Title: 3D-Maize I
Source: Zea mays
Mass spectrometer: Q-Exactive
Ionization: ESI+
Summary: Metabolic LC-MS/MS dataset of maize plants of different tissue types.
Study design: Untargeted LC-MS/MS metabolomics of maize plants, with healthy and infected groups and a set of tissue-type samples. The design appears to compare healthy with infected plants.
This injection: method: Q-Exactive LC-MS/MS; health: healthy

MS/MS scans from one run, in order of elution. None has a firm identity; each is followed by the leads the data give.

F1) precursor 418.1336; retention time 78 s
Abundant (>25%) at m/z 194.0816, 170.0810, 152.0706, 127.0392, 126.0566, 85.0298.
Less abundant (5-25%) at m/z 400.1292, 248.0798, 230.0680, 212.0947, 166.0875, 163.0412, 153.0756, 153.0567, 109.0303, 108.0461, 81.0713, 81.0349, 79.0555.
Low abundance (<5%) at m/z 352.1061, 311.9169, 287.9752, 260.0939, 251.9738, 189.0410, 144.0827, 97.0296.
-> Tentative composition C17H24NO11+. Another ion of the same compound would help confirm this. (p = 0.74).
Fragment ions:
m/z 97.0296 C5H5O2+
m/z 127.0392 C6H7O3+
m/z 152.0706 C8H10NO2+
m/z 153.0567 C11H7N+•
m/z 166.0875 C9H12NO2+
m/z 170.0810 C8H12NO3+
m/z 194.0816 C10H12NO3+

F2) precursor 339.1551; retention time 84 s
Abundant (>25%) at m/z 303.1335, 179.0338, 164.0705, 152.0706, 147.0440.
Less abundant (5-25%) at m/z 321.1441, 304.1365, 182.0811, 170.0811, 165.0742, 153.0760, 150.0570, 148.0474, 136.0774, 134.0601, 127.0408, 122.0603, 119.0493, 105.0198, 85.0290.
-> Tentative composition C16H23N2O6+. (p = 0.55).
Fragment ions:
m/z 85.0290 C4H5O2+
m/z 119.0493 C8H7O+
m/z 122.0603 C7H8NO+
m/z 134.0601 C8H8NO+
m/z 147.0440 C9H7O2+ (loss of C7H16N2O4)
m/z 152.0706 C8H10NO2+ (loss of C8H13NO4)
m/z 164.0705 C9H10NO2+ (loss of C7H13NO4)
m/z 170.0811 C8H12NO3+ (loss of C8H11NO3)
m/z 179.0338 C9H7O4+ (loss of C7H16N2O2)
m/z 182.0811 C9H12NO3+ (loss of C7H11NO3)
m/z 303.1335 C16H19N2O4+ (loss of 2 H2O)
m/z 321.1441 C16H21N2O5+ (loss of H2O)

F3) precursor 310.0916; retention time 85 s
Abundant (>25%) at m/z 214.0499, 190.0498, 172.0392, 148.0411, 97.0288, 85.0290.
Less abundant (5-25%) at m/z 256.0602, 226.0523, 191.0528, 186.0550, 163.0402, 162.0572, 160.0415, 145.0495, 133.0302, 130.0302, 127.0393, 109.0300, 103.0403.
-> Tentatively O=C1c2ccccc2C(=O)N1C1OC(CO)C(O)C(O)C1O (C14H15NO7, [M+H]+). Class: Isoindoles and derivatives. (p = 0.53).
Fragment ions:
m/z 85.0290 C4H5O2+
m/z 97.0288 C5H5O2+
m/z 127.0393 C6H7O3+ (loss of C8H9NO4)
m/z 145.0495 C6H9O4+ (loss of C8H7NO3)
m/z 163.0402 C9H7O3+ (loss of C5H9NO4)
m/z 172.0392 C10H6NO2+ (loss of C4H10O5)
m/z 186.0550 C11H8NO2+ (loss of C3H8O5)
m/z 190.0498 C10H8NO3+ (loss of C4H8O4)
m/z 214.0499 C12H8NO3+ (loss of C2H8O4)
m/z 256.0602 C14H10NO4+ (loss of 3 H2O)
Candidates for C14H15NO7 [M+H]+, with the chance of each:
O=C1c2ccccc2C(=O)N1C1OC(CO)C(O)C(O)C1O: 53%
O=C1c2ccccc2C(=O)N1C1C(O)OC(CO)C(O)C1O: 5%
other: 42%

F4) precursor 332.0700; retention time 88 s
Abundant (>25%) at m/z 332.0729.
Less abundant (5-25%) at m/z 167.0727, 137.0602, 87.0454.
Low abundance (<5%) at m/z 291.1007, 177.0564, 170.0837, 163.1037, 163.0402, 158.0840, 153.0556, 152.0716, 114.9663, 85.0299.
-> Small ions: 153.0556 C8H9O3+, 152.0716 C8H10NO2+. No formula scored well. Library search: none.

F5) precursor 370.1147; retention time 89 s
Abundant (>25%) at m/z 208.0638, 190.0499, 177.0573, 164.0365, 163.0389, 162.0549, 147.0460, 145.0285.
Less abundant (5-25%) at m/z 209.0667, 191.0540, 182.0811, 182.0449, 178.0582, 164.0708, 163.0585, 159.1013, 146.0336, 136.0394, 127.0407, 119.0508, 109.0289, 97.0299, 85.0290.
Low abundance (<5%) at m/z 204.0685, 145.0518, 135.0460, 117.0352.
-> C16H20NO9+; most likely C16H19NO9 as [M+H]+. No structure assigned. This scan alone may not settle the call. (p = 0.85).
Fragment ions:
m/z 85.0290 C4H5O2+
m/z 109.0289 C6H5O2+
m/z 136.0394 C7H6NO2+
m/z 145.0285 C9H5O2+
m/z 159.1013 C8H15O3+
m/z 162.0549 C9H8NO2+
m/z 163.0389 C9H7O3+
m/z 164.0708 C9H10NO2+
m/z 177.0573 C13H7N+•
m/z 182.0449 C8H8NO4+ (loss of C8H12O5)
m/z 182.0811 C9H12NO3+ (loss of C7H8O6)
m/z 190.0499 C10H8NO3+ (loss of C6H12O6)
Candidates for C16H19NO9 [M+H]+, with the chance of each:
7-hydroxy-2-oxindole-3-acetic acid beta-glucoside, O=C(O)CC1C(=O)Nc2c(OC3OC(CO)C(O)C(O)C3O)cccc21: 12%
other: 88%

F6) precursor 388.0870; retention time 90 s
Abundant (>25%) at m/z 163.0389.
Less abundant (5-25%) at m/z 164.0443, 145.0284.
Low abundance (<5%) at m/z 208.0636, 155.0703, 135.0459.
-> C15H18NO11+; most likely C15H14O11 as [M+NH4]+. No structure assigned. (p = 0.90).
Fragment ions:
m/z 145.0284 C9H5O2+
m/z 155.0703 C8H11O3+
m/z 163.0389 C9H7O3+
Candidates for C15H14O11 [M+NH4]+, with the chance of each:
2-O-Caffeoylhydroxycitric acid, O=C(O)CC(O)(C(=O)O)C(OC(=O)C=Cc1ccc(O)c(O)c1)C(=O)O: 23%
other: 77%

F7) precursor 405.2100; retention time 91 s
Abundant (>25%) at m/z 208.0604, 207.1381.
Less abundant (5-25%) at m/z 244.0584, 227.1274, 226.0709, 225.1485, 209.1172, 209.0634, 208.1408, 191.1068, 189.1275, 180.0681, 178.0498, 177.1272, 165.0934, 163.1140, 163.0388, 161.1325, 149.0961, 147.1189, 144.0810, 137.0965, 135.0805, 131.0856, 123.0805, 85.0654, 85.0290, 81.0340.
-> Precursor loses C6H12O6 to 225.1485. Small ions: 161.1325 C12H17+, 144.0810 C10H10N+, 137.0965 C9H13O+, 131.0856 C10H11+, 85.0654 C5H9O+, 85.0290 C4H5O2+, 81.0340 C5H5O+. No formula scored well. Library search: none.

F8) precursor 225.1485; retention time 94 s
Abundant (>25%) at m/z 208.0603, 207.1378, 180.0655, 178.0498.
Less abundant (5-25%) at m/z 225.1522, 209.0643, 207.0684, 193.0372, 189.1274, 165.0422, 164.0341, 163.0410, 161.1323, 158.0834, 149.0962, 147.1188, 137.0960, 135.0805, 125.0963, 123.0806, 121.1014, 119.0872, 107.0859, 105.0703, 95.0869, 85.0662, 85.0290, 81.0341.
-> C13H21O3+; most likely C13H20O3 as [M+H]+. No structure assigned. Much of the strong signal is not assigned to this ion.

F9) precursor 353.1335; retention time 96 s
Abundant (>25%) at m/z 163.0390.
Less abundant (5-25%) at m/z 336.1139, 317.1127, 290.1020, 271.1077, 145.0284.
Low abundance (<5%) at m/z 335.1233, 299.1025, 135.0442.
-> C16H21N2O7+; most likely C16H20N2O7 as [M+H]+. No structure assigned. (p = 0.76).
Fragment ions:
m/z 135.0442 C8H7O2+
m/z 145.0284 C9H5O2+
m/z 163.0390 C9H7O3+ (loss of C7H14N2O4)
m/z 271.1077 C15H15N2O3+ (loss of CH6O4)
m/z 290.1020 C15H16NO5+ (loss of CH5NO2)
m/z 299.1025 C16H15N2O4+ (loss of 3 H2O)
m/z 317.1127 C16H17N2O5+ (loss of 2 H2O)
m/z 335.1233 C16H19N2O6+ (loss of H2O)

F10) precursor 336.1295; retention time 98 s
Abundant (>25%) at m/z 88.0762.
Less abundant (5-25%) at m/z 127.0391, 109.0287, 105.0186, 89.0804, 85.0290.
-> Tentative composition C13H22NO9+. (p = 0.68).
Fragment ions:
m/z 85.0290 C4H5O2+
m/z 88.0762 C4H10NO+
m/z 105.0186 C3H5O4+
m/z 109.0287 C6H5O2+
m/z 127.0391 C6H7O3+

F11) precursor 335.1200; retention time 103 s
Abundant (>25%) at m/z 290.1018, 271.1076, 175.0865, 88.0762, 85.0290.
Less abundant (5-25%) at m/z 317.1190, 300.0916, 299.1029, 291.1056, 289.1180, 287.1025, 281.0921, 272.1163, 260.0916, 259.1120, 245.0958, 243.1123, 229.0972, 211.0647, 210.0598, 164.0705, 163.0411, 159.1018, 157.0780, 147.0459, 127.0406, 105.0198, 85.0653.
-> Small ions: 88.0762 C4H10NO+, 85.0653 C5H9O+, 85.0290 C4H5O2+. No formula scored well. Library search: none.

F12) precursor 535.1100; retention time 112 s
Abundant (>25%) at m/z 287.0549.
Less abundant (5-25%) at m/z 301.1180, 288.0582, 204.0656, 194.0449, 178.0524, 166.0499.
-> No formula scored well. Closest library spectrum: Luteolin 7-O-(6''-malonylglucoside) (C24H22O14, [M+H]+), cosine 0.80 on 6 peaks; too weak to name it.

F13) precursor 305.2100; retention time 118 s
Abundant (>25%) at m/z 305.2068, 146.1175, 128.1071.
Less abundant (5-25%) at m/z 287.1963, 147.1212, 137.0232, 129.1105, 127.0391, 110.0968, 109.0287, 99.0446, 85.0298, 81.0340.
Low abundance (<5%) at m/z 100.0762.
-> Small ions: 110.0968 C7H12N+, 109.0287 C6H5O2+, 99.0446 C5H7O2+, 81.0340 C5H5O+. No formula scored well. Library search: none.

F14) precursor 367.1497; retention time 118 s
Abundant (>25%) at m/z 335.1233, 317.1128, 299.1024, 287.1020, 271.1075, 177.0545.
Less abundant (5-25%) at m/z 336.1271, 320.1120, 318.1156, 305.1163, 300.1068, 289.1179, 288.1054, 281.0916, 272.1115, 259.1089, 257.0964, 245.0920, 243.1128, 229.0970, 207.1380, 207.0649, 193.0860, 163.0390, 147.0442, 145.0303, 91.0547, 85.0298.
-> C17H23N2O7+; most likely C17H22N2O7 as [M+H]+. No structure assigned. (p = 0.77).
Fragment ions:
m/z 91.0547 C7H7+
m/z 147.0442 C9H7O2+
m/z 163.0390 C9H7O3+
m/z 177.0545 C10H9O3+ (loss of C7H14N2O4)
m/z 193.0860 C11H13O3+ (loss of C6H10N2O4)
m/z 207.0649 C11H11O4+ (loss of C6H12N2O3)
m/z 207.1380 C13H19O2+ (loss of C4H4N2O5)
m/z 229.0970 C13H13N2O2+ (loss of C4H10O5)
m/z 243.1128 C14H15N2O2+ (loss of C3H8O5)
m/z 245.0920 C13H13N2O3+ (loss of C4H10O4)
m/z 259.1089 C14H15N2O3+ (loss of C3H8O4)
m/z 271.1075 C15H15N2O3+ (loss of C2H8O4)
m/z 281.0916 C16H13N2O3+ (loss of CH10O4)
m/z 287.1020 C15H15N2O4+ (loss of C2H8O3)
m/z 289.1179 C15H17N2O4+ (loss of C2H6O3)
m/z 299.1024 C16H15N2O4+ (loss of CH8O3)
m/z 317.1128 C16H17N2O5+ (loss of CH6O2)
m/z 320.1120 C16H18NO6+ (loss of CH5NO)
m/z 335.1233 C16H19N2O6+ (loss of CH4O)

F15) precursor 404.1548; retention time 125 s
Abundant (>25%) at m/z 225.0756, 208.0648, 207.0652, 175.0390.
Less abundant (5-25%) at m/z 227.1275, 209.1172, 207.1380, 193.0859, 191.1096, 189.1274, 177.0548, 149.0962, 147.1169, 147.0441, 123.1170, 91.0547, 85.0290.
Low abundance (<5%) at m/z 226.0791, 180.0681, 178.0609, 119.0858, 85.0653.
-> Tentatively Sinapic acid O-glucoside, COc1cc(C=CC(=O)O)cc(OC)c1OC1OC(CO)C(O)C(O)C1O or a related isomer (C17H22O10, [M+NH4]+). (p = 0.51).
Fragment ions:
m/z 85.0290 C4H5O2+
m/z 85.0653 C5H9O+
m/z 91.0547 C7H7+
m/z 119.0858 C9H11+
m/z 123.1170 C9H15+
m/z 147.0441 C9H7O2+
m/z 147.1169 C11H15+
m/z 149.0962 C10H13O+
m/z 175.0390 C10H7O3+
m/z 177.0548 C10H9O3+
m/z 189.1274 C13H17O+
m/z 193.0859 C11H13O3+
m/z 207.0652 C11H11O4+ (loss of C6H15NO6)
m/z 207.1380 C13H19O2+ (loss of C4H7NO8)
m/z 209.1172 C12H17O3+ (loss of C5H9NO7)
m/z 225.0756 C11H13O5+ (loss of C6H13NO5)
m/z 227.1275 C12H19O4+ (loss of C5H7NO6)
Candidates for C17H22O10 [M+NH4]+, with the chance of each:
Sinapoylhexoside, COc1cc(C=CC(=O)OC2OC(CO)C(O)C(O)C2O)cc(OC)c1O: 18%
Sinapic acid O-glucoside, COc1cc(C=CC(=O)O)cc(OC)c1OC1OC(CO)C(O)C(O)C1O: 18%
other: 64%

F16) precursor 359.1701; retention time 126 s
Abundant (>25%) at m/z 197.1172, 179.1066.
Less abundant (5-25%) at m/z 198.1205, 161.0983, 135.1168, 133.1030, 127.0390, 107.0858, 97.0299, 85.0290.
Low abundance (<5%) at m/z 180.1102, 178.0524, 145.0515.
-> Tentatively CC1(C)CC(OC2OC(CO)C(O)C(O)C2O)CC2(C)OC(=O)C=C12 or a related isomer (C17H26O8, [M+H]+). Class: Organooxygen compounds. (p = 0.60).
Fragment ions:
m/z 85.0290 C4H5O2+
m/z 107.0858 C8H11+
m/z 127.0390 C6H7O3+
m/z 135.1168 C10H15+
m/z 179.1066 C11H15O2+ (loss of C6H12O6)
m/z 197.1172 C11H17O3+ (loss of C6H10O5)
Candidates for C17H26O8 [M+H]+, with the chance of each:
CC1(C)CC(OC2OC(CO)C(O)C(O)C2O)CC2(C)OC(=O)C=C12: 60%
other: 40%

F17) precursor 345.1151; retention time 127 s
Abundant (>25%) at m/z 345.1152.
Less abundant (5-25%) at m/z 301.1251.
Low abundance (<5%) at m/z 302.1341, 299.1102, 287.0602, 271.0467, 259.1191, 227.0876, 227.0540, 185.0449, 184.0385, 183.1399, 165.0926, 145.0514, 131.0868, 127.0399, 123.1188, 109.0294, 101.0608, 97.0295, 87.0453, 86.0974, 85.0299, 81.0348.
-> Precursor loses CO2 to 301.1251. Small ions: 127.0399 C6H7O3+, 109.0294 C6H5O2+, 86.0974 C5H12N+. No formula scored well. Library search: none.

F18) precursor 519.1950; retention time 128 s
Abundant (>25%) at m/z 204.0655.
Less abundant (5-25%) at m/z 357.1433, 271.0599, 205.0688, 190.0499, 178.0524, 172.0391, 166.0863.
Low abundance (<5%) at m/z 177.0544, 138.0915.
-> Tentative composition C25H31N2O10+. Another ion of the same compound would help confirm this. (p = 0.55).
Fragment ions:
m/z 138.0915 C8H12NO+
m/z 166.0863 C9H12NO2+
m/z 172.0391 C10H6NO2+
m/z 177.0544 C10H9O3+
m/z 190.0499 C10H8NO3+
m/z 204.0655 C11H10NO3+
m/z 271.0599 C15H11O5+

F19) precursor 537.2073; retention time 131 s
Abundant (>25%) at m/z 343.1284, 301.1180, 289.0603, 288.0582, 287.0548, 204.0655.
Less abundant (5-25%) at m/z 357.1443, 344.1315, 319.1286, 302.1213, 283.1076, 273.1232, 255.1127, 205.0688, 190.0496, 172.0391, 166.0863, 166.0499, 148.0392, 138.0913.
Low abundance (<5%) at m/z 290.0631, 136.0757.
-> Tentative composition C25H33N2O11+. This scan alone may not settle the call. (p = 0.69).
Fragment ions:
m/z 136.0757 C8H10NO+
m/z 138.0913 C8H12NO+
m/z 148.0392 C8H6NO2+
m/z 166.0499 C8H8NO3+
m/z 166.0863 C9H12NO2+
m/z 172.0391 C10H6NO2+
m/z 190.0496 C10H8NO3+
m/z 204.0655 C11H10NO3+
m/z 255.1127 C15H15N2O2+
m/z 273.1232 C15H17N2O3+
m/z 283.1076 C16H15N2O3+
m/z 287.0548 C15H11O6+
m/z 289.0603 C17H9N2O3+
m/z 301.1180 C16H17N2O4+
m/z 319.1286 C16H19N2O5+
m/z 343.1284 C18H19N2O5+ (loss of C7H14O6)
m/z 357.1443 C19H21N2O5+ (loss of C6H12O6)
